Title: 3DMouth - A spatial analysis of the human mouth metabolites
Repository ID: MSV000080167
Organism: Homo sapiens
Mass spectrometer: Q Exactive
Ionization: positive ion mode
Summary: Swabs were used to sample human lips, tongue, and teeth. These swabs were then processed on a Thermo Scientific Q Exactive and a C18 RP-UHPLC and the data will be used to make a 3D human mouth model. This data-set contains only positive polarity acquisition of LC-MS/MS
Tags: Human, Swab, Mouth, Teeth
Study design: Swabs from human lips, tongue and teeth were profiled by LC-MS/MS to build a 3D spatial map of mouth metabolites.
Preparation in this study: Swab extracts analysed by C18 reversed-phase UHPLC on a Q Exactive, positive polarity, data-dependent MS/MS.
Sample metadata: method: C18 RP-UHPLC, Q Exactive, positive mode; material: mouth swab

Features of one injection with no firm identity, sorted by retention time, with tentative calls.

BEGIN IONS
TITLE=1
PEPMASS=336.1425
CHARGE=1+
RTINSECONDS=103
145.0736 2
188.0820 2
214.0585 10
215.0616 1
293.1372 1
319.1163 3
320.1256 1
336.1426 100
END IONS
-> C16H19N5NaO2+; most likely C16H19N5O2 as [M+Na]+. No structure assigned. Confidence 0.82.
Assigned peaks: 145.0736: C7H10N2Na+ | 188.0820: C10H10N3O+ | 214.0585: C9H9N3NaO2+ | 293.1372: C15H18N4NaO+ | 319.1163: C16H16N4NaO2+ | 336.1426: precursor

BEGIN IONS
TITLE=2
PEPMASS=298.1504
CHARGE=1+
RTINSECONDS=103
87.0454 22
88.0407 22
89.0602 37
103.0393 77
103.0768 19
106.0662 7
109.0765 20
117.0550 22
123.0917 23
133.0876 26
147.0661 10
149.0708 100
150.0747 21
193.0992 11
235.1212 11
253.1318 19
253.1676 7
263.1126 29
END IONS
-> Best ion formula, uncertain: C11H24NO8+. Another ion of the same compound would help confirm this. Confidence 0.64.
Assigned peaks: 87.0454: C4H7O2+ | 89.0602: C4H9O2+ | 103.0393: C4H7O3+ | 103.0768: C5H11O2+ | 117.0550: C5H9O3+ | 147.0661: C6H11O4+ | 263.1126: C11H19O7+

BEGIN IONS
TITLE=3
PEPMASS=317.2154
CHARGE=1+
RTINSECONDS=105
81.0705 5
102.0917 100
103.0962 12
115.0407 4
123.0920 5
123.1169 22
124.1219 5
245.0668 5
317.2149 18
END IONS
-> C16H30NO5+; most likely C16H29NO5 as [M+H]+. No structure assigned. The selected precursor is its M+1 isotope peak. Confidence 0.80.

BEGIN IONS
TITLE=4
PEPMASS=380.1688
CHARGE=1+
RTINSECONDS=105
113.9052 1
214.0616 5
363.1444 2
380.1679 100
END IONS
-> C18H23N5NaO3+; most likely C18H23N5O3 as [M+Na]+. No structure assigned. Another ion of the same compound would help confirm this. Confidence 0.80.
Assigned peaks: 363.1444: C18H20N4NaO3+ | 380.1679: precursor

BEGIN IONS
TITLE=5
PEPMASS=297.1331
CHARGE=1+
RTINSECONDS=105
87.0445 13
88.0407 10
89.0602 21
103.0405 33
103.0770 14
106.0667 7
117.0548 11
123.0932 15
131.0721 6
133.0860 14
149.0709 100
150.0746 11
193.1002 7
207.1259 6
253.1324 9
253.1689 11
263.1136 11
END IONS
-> Best ion formula, uncertain: C15H21O6+. The call may need more than this one scan. Much of the strong signal is not assigned to this ion.

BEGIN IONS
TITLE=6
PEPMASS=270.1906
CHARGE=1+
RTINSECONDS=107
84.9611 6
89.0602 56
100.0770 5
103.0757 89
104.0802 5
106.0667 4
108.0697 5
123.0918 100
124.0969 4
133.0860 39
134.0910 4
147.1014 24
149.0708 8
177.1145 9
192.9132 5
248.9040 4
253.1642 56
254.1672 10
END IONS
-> Composition C11H28NO6+; not identified further. Class: Organooxygen compounds. Confidence 1.00.
Assigned peaks: 89.0602: C4H9O2+ | 103.0757: C5H11O2+ | 147.1014: C7H15O3+ | 253.1642: C11H25O6+

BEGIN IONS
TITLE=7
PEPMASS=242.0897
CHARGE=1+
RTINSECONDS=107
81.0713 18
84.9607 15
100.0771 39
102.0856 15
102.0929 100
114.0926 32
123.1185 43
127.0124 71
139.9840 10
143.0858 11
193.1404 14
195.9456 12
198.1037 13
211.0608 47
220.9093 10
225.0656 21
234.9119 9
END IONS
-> Small ions: 100.0771 C5H10NO+, 81.0713 C6H9+. No formula scored well. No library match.

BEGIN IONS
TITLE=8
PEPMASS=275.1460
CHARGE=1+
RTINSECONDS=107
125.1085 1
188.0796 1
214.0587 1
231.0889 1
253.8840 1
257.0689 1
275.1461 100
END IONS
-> Best ion formula, uncertain: C11H24NaO6+. Another ion of the same compound would help confirm this.
